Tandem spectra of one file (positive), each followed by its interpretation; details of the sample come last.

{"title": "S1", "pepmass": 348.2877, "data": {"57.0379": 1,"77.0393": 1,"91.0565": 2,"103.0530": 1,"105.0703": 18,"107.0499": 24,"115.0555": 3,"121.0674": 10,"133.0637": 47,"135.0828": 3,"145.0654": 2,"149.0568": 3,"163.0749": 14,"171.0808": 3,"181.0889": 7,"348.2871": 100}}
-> Ion formula probably C20H39NNaO2+. Another ion of the same compound would help confirm this. (p = 0.81). RT = 444 s

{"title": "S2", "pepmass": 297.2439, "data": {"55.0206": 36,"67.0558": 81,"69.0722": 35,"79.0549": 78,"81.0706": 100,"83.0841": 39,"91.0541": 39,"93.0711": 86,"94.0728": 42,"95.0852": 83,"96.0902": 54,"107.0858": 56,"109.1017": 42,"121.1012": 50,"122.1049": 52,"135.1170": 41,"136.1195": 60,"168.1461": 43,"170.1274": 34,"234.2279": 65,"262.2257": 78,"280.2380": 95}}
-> Ion formula C18H33O3+; adduct and structure open. RT = 439 s

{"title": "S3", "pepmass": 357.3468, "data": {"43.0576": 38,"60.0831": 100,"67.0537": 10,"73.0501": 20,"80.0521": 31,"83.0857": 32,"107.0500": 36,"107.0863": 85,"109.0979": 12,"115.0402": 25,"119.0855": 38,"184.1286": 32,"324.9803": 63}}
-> Fragments with one fitting formula: 107.0863 C8H11+, 83.0857 C6H11+. No formula scored well. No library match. RT = 439 s

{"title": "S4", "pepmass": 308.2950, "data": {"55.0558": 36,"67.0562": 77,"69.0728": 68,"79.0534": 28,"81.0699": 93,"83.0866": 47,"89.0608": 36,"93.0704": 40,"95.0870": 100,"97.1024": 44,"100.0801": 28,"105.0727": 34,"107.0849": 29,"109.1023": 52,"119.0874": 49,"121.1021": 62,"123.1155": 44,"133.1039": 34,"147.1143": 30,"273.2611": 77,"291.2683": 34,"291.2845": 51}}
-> Losses from the precursor: NH3 to 291.2683. C20H38NO+; most likely C20H37NO as [M+H]+. No structure assigned. (p = 0.73). RT = 441 s

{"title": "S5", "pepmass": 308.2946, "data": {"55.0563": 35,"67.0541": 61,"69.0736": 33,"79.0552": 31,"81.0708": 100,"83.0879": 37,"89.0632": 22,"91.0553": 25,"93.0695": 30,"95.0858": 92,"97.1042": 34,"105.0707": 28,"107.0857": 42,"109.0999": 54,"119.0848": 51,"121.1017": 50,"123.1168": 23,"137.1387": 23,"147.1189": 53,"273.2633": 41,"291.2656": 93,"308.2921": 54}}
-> Fragments with one fitting formula: 121.1017 C9H13+, 105.0707 C8H9+, 95.0858 C7H11+, 81.0708 C6H9+, 79.0552 C6H7+. No formula scored well. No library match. RT = 440 s

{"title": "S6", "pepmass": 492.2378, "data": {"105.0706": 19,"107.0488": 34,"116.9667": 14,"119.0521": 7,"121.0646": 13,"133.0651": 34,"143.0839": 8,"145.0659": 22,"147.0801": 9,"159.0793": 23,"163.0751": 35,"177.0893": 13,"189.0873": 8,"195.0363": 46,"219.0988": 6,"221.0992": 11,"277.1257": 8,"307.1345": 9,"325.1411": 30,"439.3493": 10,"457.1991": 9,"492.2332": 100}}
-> Losses from the precursor: H2O + NH3 to 457.1991. Fragments with one fitting formula: 105.0706 C8H9+. Formula candidates: C21H38N3O8S+, score 0.34. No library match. RT = 441 s

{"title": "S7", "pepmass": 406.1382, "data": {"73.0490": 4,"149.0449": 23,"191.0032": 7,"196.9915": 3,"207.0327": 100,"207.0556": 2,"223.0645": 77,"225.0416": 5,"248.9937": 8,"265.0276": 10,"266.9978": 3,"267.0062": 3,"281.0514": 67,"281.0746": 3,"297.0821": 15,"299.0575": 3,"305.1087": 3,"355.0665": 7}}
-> Likely siloxane background ion. (p = 0.95). RT = 443 s

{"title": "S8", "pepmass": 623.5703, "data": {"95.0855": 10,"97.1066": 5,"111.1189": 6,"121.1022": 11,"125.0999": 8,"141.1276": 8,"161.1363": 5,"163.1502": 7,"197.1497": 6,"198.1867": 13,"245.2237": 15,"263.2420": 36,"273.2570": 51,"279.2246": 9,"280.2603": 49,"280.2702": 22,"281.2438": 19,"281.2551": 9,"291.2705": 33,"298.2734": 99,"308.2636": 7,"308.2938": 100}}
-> Fragments with one fitting formula: 163.1502 C12H19+, 121.1022 C9H13+. No formula scored well. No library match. RT = 444 s

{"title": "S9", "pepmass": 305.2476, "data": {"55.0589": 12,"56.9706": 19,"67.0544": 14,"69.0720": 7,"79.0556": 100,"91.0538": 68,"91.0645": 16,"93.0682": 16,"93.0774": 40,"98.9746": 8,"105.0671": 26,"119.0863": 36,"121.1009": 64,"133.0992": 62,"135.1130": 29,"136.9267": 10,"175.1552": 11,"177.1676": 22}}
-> Fragments with one fitting formula: 119.0863 C9H11+, 79.0556 C6H7+. Formula candidates: C20H33O2+, score 0.44. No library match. RT = 438 s

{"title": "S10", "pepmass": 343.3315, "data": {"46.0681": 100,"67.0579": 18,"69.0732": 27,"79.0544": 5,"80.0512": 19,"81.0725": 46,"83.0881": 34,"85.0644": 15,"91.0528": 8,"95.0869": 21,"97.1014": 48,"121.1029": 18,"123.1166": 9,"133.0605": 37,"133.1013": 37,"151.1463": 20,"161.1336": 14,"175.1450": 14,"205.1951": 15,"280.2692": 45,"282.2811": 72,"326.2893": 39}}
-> Ion formula probably C20H43N2O2+. Another ion of the same compound would help confirm this. Much of the strong signal is not assigned to this ion. RT = 442 s

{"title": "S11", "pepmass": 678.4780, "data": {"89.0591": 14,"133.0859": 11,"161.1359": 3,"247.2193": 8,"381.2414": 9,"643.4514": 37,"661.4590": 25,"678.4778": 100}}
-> Ion formula probably C35H68NO11+. This scan alone may not settle the call. RT = 446 s

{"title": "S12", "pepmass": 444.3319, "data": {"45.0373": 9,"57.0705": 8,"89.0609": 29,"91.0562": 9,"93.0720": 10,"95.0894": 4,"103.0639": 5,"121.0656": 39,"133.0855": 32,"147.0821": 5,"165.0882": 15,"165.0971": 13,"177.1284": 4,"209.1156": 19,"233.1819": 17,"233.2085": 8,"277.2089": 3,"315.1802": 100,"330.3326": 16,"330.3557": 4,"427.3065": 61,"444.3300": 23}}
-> Losses from the precursor: NH3 to 427.3065. Ion formula probably C24H46NO6+. (p = 0.82). RT = 436 s

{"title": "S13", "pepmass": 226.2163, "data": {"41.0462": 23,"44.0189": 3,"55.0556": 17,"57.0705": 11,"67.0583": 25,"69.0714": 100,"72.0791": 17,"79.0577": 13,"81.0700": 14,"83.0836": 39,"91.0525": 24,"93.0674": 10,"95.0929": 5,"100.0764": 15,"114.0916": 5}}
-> C14H28NO+; most likely C14H27NO as [M+H]+. No structure assigned. This scan alone may not settle the call. (p = 0.70). RT = 439 s

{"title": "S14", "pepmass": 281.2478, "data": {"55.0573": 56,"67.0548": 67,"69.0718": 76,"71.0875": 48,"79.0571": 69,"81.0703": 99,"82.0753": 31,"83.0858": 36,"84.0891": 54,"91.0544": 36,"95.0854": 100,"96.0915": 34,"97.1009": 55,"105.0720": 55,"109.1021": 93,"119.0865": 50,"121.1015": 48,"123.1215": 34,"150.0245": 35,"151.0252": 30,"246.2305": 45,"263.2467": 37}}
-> Ion formula C18H33O2+; adduct and structure open. This scan alone may not settle the call. Much of the strong signal is not assigned to this ion. RT = 439 s

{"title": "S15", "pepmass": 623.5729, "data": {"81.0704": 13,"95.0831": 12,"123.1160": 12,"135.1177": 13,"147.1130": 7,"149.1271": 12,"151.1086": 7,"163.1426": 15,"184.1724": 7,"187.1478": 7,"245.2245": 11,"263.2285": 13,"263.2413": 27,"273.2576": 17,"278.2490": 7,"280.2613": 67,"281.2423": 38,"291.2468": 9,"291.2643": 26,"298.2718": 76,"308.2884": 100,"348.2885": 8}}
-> Fragments with one fitting formula: 135.1177 C10H15+, 81.0704 C6H9+. No formula scored well. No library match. RT = 445 s

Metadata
Source given for the study: unidentified soil organisms
Instrument: TripleTOF 5600
Study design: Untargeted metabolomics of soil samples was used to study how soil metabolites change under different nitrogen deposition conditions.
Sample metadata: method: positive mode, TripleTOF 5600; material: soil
Title: Nitrogen deposition soil samples
Keywords: untargeted soil metabolomics
Accession: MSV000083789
